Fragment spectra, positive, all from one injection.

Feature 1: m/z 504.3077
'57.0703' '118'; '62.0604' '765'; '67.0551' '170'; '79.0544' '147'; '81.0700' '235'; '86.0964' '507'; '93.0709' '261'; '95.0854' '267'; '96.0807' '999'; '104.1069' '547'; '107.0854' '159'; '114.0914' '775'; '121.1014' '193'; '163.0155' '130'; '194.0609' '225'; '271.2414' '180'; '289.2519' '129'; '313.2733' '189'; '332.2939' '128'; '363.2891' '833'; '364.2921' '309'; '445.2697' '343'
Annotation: Likely the lipid LPE 20:3 (C25H46NO7P, [M+H]+). This scan alone may not settle the call. Confidence 0.83. Eluted at 225 s.
Fragment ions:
57.0703: C4H9+
62.0604: C2H8NO+
67.0551: C5H7+
79.0544: C6H7+
81.0700: C6H9+
86.0964: C5H12N+
93.0709: C7H9+
95.0854: C7H11+
96.0807: C6H10N+
104.1069: C5H14NO+
107.0854: C8H11+
114.0914: C6H12NO+
121.1014: C9H13+
163.0155: C5H8O4P+
194.0609: C13H8NO+
271.2414: C20H31+
289.2519: C20H33O+
313.2733: C19H37O3+
332.2939: C22H38NO+
363.2891: C23H39O3+
445.2697: C23H42O6P+

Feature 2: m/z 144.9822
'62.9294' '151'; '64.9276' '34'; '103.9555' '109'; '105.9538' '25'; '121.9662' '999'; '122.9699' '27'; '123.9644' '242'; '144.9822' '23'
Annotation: Likely inorganic or metal-containing ion. Confidence 0.80. Eluted at 229 s.

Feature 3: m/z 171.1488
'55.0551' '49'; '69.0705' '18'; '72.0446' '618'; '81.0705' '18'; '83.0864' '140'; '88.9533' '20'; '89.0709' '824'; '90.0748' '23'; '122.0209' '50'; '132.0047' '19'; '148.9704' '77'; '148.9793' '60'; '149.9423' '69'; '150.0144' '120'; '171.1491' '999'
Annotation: Tentatively 3-Cyclohexyl-1,1-dimethylurea, CN(C)C(=O)NC1CCCCC1 (C9H18N2O, [M+H]+). Confidence 0.62. Eluted at 231 s.
Fragment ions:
55.0551: C4H7+
72.0446: C3H6NO+
83.0864: C6H11+
89.0709: C3H9N2O+
171.1491: C9H19N2O+ (precursor)
Ranked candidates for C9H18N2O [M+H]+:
3-Cyclohexyl-1,1-dimethylurea, CN(C)C(=O)NC1CCCCC1 (0.62)
not listed (0.38)

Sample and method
Organism or sample type: Mus musculus
Instrument: Q-Exactive
Preparation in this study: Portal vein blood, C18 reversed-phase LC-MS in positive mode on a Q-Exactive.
Run details: method: C18 reversed-phase, positive mode, Q-Exactive; medium: high-fat diet; genotype: LDLR knockout; latitude and longitude as deposited: 32.84 N, 117.26 W; treatment: air (control); time: 6 weeks; material: portal vein blood
Title: Mouse Blood Metabolites
